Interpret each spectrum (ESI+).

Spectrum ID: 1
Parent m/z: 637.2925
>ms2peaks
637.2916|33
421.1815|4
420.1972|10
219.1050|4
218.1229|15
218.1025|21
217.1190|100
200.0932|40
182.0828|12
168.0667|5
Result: Tentatively Glucoallosamidin A, COCC1OC(OC2C(CO)OC(OC3C(O)C4N=C(N(C)C)OC4C3CO)C(NC(C)=O)C2O)C(NC(C)=O)C(O)C1O or a related isomer (C26H44N4O14, [M+H]+). Likely class: Organooxygen compounds. tR 1.3 min.
Ranked candidates for C26H44N4O14 [M+H]+: Glucoallosamidin A, COCC1OC(OC2C(CO)OC(OC3C(O)C4N=C(N(C)C)OC4C3CO)C(NC(C)=O)C2O)C(NC(C)=O)C(O)C1O (34%); CC(=O)NC1C(OC2C(O)C3N=C(N(C)C)OC3C2CO)OC(CO)C(OC2OC(C)(CO)C(O)C(O)C2NC(C)=O)C1O (23%); none of these (43%)
Fragment ions: 168.0667 C8H10NO3+; 182.0828 C9H12NO3+; 200.0932 C9H14NO4+; 217.1190 C9H17N2O4+; 218.1025 C9H16NO5+; 420.1972 C17H30N3O9+; 637.2916 precursor

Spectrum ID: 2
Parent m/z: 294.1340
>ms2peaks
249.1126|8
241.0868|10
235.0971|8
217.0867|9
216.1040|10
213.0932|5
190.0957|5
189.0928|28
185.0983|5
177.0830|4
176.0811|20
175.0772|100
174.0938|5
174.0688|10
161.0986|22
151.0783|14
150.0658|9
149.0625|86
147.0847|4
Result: Composition C15H20NO5+; not identified further. Much of the strong signal is not assigned to this ion. tR 7.6 min.

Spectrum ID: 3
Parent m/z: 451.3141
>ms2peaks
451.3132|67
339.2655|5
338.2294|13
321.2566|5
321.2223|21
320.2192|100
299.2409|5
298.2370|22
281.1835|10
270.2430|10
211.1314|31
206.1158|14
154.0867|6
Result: Formula candidates: C25H43N2O5+ 0.31. tR 10.8 min.

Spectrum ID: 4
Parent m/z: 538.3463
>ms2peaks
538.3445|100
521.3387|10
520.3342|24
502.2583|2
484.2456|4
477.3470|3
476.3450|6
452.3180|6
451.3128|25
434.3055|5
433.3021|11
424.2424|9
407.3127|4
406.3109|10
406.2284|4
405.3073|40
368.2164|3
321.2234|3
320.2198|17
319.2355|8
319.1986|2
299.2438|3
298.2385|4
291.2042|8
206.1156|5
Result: Formula candidates: C28H48N3O7+ 0.26. tR 10.4 min.

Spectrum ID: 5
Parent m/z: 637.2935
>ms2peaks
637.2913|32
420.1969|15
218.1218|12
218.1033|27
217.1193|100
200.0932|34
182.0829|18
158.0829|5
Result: Tentatively Glucoallosamidin A, COCC1OC(OC2C(CO)OC(OC3C(O)C4N=C(N(C)C)OC4C3CO)C(NC(C)=O)C2O)C(NC(C)=O)C(O)C1O or a related isomer (C26H44N4O14, [M+H]+). Likely class: Organooxygen compounds. tR 0.7 min.
Ranked candidates for C26H44N4O14 [M+H]+: Glucoallosamidin A, COCC1OC(OC2C(CO)OC(OC3C(O)C4N=C(N(C)C)OC4C3CO)C(NC(C)=O)C2O)C(NC(C)=O)C(O)C1O (26%); CC(=O)NC1C(OC2C(O)C3N=C(N(C)C)OC3C2CO)OC(CO)C(OC2OC(C)(CO)C(O)C(O)C2NC(C)=O)C1O (23%); none of these (51%)
Fragment ions: 158.0829 C7H12NO3+; 182.0829 C9H12NO3+; 200.0932 C9H14NO4+; 217.1193 C9H17N2O4+; 218.1033 C9H16NO5+; 420.1969 C17H30N3O9+; 637.2913 precursor

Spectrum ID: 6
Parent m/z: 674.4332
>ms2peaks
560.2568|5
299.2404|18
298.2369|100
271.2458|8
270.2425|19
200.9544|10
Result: Formula candidates: C33H66NNaO9P+ 0.26. tR 10.1 min.

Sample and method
Source: Streptomyces
Instrument: Bruker maXis ESI Quadrupole TOF
Extract: methanol, solid phase extraction
Medium: YPM agar
Material: agar culture extract
MassIVE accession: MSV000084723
